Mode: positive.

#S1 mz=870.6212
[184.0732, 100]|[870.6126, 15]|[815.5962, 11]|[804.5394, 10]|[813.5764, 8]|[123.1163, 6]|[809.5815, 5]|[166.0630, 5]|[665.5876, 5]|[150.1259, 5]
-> Tentative composition C48H89NO10P+. Class: Glycerophospholipids. Estimated probability 0.81. RT = 645 s

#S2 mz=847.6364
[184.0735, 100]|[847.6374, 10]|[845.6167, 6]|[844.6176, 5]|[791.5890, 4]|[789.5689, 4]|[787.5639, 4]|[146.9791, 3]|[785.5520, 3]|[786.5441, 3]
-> Tentatively the lipid PC O-42:7 (C50H88NO7P, [M+H]+). What was isolated is the M+1 isotope of that ion. Estimated probability 0.64. RT = 652 s

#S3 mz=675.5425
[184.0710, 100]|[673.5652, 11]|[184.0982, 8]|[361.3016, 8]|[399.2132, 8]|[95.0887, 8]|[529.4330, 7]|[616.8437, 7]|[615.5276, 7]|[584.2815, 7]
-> Composition C37H76N2O6P+; not identified further. Some main peaks are unassigned, so the spectrum may be mixed. RT = 701 s

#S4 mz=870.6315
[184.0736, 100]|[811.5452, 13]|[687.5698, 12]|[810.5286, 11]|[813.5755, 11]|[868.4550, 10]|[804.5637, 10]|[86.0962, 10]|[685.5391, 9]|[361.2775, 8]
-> Tentative composition C50H90NNaO7P+. This ion alone may not settle the call. Estimated probability 0.66. RT = 745 s

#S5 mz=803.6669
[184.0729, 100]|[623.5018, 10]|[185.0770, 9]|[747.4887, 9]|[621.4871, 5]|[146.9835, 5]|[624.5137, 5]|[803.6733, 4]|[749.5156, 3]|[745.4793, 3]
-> Tentatively the lipid PC O-38:1 (C46H92NO7P, [M+H]+). What was isolated is the M+1 isotope of that ion. Estimated probability 0.60. RT = 774 s

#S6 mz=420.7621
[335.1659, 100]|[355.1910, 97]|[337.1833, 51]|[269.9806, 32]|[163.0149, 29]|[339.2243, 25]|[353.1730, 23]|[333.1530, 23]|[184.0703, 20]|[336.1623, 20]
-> Unassigned. RT = 803 s

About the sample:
Species: Homo sapiens
Instrument: maXis
Run details: clinical group: cystic fibrosis; method: Bruker maXis Impact II, C18 reversed-phase LC-MS/MS; material: sputum; extract: ethyl acetate and methanol
Data set: Longitudinal CF Sputum Samples
Tags: Cystic Fibrosis
